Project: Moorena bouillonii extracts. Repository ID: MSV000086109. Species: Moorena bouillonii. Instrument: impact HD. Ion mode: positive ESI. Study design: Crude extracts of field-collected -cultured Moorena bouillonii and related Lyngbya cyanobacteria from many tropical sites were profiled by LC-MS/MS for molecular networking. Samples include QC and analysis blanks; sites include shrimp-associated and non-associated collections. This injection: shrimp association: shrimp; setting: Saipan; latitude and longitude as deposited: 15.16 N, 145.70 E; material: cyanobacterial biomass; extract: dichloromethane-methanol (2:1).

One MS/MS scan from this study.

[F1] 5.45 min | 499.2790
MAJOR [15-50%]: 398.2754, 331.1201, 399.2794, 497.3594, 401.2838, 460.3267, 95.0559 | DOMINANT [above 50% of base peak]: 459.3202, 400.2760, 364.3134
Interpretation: No confident formula. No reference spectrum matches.
